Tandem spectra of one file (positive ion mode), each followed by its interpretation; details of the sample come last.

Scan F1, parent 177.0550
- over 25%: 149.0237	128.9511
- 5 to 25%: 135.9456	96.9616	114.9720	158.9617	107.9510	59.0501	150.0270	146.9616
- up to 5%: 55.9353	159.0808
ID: Small ions: 59.0501 C3H7O+. Observed at 26.5 min.

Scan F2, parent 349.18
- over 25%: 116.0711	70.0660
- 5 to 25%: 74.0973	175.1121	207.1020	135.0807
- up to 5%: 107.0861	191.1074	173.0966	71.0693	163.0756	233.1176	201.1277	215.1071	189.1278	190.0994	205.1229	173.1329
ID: Small ions: 116.0711 C5H10NO2+, 74.0973 C4H12N+, 70.0660 C4H8N+. Observed at 26.5 min.

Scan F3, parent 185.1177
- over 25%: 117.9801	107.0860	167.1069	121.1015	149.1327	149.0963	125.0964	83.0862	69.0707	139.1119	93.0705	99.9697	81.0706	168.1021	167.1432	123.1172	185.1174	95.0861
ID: Small ions: 125.0964 C8H13O+, 121.1015 C9H13+, 107.0860 C8H11+. Observed at 26.5 min.

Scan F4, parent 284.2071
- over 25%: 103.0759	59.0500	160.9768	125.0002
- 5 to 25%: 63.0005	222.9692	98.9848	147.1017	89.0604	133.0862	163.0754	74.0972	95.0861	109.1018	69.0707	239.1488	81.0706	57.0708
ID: Small ions: 74.0972 C4H12N+, 69.0707 C5H9+, 59.0500 C3H7O+. Observed at 26.5 min.

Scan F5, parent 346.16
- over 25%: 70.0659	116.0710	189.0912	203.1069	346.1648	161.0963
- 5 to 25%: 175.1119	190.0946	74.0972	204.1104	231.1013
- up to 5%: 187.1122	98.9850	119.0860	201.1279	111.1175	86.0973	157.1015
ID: Small ions: 116.0710 C5H10NO2+, 74.0972 C4H12N+, 70.0659 C4H8N+. Observed at 26.7 min.

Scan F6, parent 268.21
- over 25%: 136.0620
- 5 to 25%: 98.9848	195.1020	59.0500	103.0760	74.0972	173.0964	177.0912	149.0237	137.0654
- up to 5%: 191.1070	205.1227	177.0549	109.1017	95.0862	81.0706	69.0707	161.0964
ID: Small ions: 74.0972 C4H12N+, 59.0500 C3H7O+. Observed at 26.7 min.

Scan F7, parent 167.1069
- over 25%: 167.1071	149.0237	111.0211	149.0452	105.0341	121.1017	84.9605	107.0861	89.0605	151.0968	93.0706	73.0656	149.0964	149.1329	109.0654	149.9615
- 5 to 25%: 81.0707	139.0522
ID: Small ions: 121.1017 C9H13+, 107.0861 C8H11+, 89.0605 C4H9O2+. Observed at 26.7 min.

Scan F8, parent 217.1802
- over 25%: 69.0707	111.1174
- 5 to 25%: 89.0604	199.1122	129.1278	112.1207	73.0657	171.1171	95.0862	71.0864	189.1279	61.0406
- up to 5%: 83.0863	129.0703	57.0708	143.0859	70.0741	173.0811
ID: Small ions: 111.1174 C8H15+, 89.0604 C4H9O2+, 69.0707 C5H9+. Observed at 26.7 min.

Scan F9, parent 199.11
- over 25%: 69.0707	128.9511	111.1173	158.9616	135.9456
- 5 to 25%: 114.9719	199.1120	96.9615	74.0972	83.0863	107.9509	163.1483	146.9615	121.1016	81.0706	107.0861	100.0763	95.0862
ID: Small ions: 111.1173 C8H15+, 74.0972 C4H12N+, 69.0707 C5H9+. Observed at 26.7 min.

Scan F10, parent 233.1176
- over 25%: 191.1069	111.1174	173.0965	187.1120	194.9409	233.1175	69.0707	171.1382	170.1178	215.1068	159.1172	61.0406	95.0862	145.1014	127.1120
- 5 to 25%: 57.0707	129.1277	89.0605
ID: Small ions: 159.1172 C12H15+, 111.1174 C8H15+, 69.0707 C5H9+. Observed at 26.8 min.

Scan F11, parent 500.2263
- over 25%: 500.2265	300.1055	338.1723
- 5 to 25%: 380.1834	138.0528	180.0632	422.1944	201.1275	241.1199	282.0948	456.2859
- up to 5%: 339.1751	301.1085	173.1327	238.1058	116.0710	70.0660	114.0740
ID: Small ions: 173.1327 C13H17+. Observed at 26.8 min.

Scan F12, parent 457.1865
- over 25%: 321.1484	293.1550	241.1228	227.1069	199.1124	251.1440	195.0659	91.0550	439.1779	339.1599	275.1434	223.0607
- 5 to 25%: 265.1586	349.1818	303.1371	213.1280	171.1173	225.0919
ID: Probably not a sample metabolite as such: calcium adduct ion, CaC16H35NO11+. Observed at 26.8 min.

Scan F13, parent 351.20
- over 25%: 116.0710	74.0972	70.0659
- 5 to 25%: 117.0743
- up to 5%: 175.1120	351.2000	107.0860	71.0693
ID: Small ions: 116.0710 C5H10NO2+, 74.0972 C4H12N+, 70.0659 C4H8N+. Observed at 26.8 min.

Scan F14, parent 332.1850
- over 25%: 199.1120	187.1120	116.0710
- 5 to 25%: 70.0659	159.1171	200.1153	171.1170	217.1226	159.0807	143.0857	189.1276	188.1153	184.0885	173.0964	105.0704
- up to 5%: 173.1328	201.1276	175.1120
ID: Small ions: 159.1171 C12H15+, 116.0710 C5H10NO2+, 70.0659 C4H8N+. Observed at 26.8 min.

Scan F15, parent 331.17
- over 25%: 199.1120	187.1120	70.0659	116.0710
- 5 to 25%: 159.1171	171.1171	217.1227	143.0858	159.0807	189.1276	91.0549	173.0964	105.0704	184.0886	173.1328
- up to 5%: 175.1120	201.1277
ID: Small ions: 159.1171 C12H15+, 116.0710 C5H10NO2+, 70.0659 C4H8N+. Observed at 26.8 min.

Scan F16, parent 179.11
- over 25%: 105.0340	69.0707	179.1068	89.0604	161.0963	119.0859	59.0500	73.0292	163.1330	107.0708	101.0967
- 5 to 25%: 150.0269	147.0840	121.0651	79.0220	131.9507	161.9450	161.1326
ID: Small ions: 101.0967 C6H13O+, 89.0604 C4H9O2+, 59.0500 C3H7O+. Observed at 26.9 min.

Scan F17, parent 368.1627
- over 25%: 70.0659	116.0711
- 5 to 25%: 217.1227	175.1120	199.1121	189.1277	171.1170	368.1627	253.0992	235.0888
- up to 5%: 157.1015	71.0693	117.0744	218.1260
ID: Small ions: 171.1170 C13H15+, 116.0711 C5H10NO2+, 70.0659 C4H8N+. Observed at 27.0 min.

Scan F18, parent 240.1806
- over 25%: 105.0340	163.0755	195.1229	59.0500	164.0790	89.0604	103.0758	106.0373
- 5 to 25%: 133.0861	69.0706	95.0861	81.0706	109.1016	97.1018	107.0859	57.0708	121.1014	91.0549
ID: Small ions: 95.0861 C7H11+, 81.0706 C6H9+, 69.0706 C5H9+. Observed at 27.0 min.

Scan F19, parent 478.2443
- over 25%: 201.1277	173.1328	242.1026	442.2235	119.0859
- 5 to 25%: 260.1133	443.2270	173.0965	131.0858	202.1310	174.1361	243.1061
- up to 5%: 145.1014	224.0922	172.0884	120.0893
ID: Small ions: 173.1328 C13H17+, 131.0858 C10H11+, 119.0859 C9H11+. Observed at 27.1 min.

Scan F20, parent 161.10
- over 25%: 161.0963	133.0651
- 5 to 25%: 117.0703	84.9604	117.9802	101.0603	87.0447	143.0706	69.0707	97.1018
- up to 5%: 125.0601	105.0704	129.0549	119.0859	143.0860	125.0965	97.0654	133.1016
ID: Small ions: 97.1018 C7H13+, 69.0707 C5H9+. Observed at 27.1 min.

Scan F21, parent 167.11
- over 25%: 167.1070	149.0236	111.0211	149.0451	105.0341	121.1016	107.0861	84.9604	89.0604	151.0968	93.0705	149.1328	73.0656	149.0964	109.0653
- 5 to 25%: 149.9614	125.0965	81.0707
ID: No confident match or formula. Observed at 27.1 min.

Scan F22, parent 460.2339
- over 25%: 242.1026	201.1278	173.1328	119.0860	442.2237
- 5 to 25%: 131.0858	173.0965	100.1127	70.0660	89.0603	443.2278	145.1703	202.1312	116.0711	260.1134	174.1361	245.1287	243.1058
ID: Small ions: 173.1328 C13H17+, 131.0858 C10H11+, 119.0860 C9H11+. Observed at 27.1 min.

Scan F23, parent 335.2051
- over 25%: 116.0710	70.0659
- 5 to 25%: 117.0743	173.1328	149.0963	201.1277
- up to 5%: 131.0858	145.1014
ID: Small ions: 173.1328 C13H17+, 116.0710 C5H10NO2+, 70.0659 C4H8N+. Observed at 27.1 min.

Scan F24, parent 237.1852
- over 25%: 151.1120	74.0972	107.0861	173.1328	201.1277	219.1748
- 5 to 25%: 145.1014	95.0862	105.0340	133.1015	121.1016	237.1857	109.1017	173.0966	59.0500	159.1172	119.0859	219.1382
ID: Small ions: 107.0861 C8H11+, 95.0862 C7H11+, 74.0972 C4H12N+. Observed at 27.1 min.

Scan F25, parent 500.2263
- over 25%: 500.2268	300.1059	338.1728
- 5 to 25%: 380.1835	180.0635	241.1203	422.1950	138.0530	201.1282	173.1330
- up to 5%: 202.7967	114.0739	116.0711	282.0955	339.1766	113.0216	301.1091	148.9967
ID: Small ions: 173.1330 C13H17+, 116.0711 C5H10NO2+. Observed at 27.1 min.

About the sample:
Source: Aspergillus aculeatus
Mass spectrometer: Q Exactive
Dataset: FAC-MS A terreus
